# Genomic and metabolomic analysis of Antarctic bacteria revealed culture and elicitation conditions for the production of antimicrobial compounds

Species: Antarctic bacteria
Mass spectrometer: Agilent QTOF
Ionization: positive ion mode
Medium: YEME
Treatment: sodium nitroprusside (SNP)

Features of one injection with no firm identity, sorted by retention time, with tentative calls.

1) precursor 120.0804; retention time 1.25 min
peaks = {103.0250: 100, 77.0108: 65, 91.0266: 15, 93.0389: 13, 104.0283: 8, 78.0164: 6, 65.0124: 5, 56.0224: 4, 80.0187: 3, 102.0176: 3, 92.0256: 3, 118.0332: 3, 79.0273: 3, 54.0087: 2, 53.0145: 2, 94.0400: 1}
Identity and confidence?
Tentative composition C8H10N+. Some main peaks are unassigned, so the spectrum may be mixed.

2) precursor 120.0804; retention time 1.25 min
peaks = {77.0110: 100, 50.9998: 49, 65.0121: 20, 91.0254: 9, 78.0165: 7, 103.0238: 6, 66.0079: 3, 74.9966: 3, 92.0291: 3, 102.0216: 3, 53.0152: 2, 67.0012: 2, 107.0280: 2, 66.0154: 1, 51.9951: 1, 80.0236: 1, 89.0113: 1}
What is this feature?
Tentative composition C8H10N+. A better scan would help confirm this. Some main peaks are unassigned, so the spectrum may be mixed.

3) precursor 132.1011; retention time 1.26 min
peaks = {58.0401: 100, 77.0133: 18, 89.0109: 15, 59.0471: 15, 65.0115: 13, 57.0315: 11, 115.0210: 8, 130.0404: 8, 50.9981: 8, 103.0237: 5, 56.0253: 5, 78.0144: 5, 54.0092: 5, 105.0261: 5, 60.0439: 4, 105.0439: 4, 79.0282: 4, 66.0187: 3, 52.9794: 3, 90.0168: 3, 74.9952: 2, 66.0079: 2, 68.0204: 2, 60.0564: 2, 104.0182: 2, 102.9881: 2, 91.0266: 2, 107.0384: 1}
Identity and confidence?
Ion formula C6H14NO2+; adduct and structure open. A better scan would help confirm this. Confidence 0.92.

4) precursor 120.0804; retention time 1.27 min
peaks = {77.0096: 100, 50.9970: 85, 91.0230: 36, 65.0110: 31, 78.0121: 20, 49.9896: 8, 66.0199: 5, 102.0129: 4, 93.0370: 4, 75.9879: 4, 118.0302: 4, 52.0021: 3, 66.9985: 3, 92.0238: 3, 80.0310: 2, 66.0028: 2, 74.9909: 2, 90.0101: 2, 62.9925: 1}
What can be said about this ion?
Tentative composition C8H10N+. A better scan would help confirm this. Some main peaks are unassigned, so the spectrum may be mixed.

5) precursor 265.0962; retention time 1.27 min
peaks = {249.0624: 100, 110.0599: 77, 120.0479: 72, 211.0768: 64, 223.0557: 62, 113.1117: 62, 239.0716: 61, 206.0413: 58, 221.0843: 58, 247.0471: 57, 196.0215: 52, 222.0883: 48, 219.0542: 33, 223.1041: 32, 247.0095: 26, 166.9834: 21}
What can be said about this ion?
Precursor loses C2H6O to 219.0542. Tentative composition C16H13N2O2+. A better scan would help confirm this.

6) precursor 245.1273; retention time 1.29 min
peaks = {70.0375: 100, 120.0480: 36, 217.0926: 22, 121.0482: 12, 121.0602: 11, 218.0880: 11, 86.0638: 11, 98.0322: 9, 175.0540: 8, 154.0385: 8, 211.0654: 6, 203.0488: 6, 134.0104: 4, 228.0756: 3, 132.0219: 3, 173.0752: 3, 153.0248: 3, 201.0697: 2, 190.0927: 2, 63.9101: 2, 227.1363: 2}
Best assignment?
Ion formula C14H17N2O2+; adduct and structure open. A better scan would help confirm this.

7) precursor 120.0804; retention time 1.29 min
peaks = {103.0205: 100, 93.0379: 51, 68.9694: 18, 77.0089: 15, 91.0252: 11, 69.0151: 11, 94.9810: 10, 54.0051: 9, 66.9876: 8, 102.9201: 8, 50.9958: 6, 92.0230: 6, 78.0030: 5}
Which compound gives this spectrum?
Tentative composition C8H10N+.

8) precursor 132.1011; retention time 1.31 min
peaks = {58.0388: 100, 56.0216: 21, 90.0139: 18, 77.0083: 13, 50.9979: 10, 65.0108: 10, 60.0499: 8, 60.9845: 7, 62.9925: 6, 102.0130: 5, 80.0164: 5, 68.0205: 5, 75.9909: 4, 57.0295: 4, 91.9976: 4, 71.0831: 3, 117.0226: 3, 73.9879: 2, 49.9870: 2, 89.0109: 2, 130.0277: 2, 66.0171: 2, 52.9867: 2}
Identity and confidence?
Tentative composition C6H14NO2+. Some main peaks are unassigned, so the spectrum may be mixed.

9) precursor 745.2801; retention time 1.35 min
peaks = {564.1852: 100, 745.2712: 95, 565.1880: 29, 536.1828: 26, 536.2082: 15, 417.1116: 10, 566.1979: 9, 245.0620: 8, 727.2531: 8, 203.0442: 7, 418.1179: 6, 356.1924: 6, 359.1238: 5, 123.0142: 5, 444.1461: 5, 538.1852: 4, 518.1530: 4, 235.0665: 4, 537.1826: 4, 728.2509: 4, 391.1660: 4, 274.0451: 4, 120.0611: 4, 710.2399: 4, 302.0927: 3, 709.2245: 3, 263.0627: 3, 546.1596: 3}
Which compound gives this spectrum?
Candidate ion formulas, none certain: C36H45N2O15+ 0.10.

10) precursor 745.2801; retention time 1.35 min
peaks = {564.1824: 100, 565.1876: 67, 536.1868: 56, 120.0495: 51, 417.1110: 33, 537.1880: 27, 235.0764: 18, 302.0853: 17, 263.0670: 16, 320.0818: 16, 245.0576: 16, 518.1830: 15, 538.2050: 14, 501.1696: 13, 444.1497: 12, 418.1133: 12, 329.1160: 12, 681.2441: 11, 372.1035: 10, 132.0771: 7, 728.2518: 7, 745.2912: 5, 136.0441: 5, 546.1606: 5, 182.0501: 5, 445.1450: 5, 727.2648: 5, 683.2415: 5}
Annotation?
Candidate ion formulas, none certain: C36H45N2O15+ 0.27.

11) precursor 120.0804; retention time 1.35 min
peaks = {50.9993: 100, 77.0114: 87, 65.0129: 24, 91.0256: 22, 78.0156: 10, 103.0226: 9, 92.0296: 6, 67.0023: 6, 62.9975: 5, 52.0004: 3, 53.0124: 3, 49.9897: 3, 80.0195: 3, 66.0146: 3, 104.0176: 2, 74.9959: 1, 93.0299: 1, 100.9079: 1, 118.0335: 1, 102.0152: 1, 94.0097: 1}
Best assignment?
Tentative composition C8H10N+. A better scan would help confirm this. Some main peaks are unassigned, so the spectrum may be mixed.

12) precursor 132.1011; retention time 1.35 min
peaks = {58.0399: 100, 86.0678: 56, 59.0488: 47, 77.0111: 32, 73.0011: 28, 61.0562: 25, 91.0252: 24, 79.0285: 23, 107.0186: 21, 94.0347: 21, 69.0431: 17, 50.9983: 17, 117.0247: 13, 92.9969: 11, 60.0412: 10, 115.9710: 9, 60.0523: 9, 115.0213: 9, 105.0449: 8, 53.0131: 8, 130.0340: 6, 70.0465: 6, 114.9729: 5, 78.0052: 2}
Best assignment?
Ion formula C6H14NO2+; adduct and structure open.

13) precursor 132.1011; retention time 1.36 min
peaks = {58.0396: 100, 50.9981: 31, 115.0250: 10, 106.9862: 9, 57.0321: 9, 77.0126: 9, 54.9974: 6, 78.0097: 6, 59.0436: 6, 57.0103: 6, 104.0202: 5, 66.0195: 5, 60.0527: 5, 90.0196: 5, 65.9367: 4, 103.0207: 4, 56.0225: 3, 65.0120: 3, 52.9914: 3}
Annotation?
Tentative composition C6H14NO2+. Confidence 0.87.

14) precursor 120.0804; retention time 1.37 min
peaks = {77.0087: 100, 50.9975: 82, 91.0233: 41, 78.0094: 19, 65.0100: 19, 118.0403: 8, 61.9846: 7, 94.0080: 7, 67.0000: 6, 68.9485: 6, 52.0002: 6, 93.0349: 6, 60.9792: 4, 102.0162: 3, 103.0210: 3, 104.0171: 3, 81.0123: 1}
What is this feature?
Tentative composition C8H10N+. A better scan would help confirm this. Some main peaks are unassigned, so the spectrum may be mixed.

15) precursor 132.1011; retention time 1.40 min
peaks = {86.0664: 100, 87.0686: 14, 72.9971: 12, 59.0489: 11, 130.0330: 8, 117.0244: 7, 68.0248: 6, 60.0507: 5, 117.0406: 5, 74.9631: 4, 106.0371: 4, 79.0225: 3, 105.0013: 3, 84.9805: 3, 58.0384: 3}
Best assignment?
Ion formula C6H14NO2+; adduct and structure open. A better scan would help confirm this.

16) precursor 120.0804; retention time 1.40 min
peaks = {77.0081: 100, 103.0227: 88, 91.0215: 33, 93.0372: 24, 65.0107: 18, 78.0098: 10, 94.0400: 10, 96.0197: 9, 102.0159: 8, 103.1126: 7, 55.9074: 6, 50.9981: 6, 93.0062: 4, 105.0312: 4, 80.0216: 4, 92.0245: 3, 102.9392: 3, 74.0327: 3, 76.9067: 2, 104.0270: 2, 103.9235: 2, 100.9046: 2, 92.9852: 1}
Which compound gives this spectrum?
Tentative composition C8H10N+. Some main peaks are unassigned, so the spectrum may be mixed.

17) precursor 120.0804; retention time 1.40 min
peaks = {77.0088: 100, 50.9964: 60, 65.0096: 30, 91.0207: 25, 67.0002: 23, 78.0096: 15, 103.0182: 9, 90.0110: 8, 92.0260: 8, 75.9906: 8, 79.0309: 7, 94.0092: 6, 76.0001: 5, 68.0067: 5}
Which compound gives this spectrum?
Tentative composition C8H10N+. A better scan would help confirm this. Some main peaks are unassigned, so the spectrum may be mixed.

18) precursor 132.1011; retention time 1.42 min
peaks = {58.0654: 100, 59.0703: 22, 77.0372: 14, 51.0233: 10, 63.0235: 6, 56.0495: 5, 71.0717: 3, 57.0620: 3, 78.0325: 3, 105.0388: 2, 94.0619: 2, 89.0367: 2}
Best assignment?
Ion C6H14NO2+, likely [M+H]+ of C6H13NO2; structure open. Confidence 0.73.
Possible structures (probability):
  Alanine betaine, CC(C(=O)[O-])[N+](C)(C)C as [M+H]+, p=0.29
  (2-methoxy-2-oxoethyl)-trimethylazanium, COC(=O)C[N+](C)(C)C as [M]+, p=0.07
  Beta-alanine betaine, C[N+](C)(C)CCC(=O)[O-] as [M+H]+, p=0.04
  (3-hydroxy-2-oxopropyl)-trimethylazanium, C[N+](C)(C)CC(=O)CO as [M]+, p=0.04
  none of these, p=0.56

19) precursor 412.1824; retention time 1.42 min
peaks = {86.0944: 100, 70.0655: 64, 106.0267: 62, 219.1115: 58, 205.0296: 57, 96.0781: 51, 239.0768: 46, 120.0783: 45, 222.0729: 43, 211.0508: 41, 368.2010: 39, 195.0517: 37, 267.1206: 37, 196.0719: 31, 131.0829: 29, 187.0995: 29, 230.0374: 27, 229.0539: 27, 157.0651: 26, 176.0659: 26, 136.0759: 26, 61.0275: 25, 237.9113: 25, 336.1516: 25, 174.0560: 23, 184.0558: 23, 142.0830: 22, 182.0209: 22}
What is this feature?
Low-mass fragments fit 70.0655 C4H8N+, 61.0275 C2H5O2+.
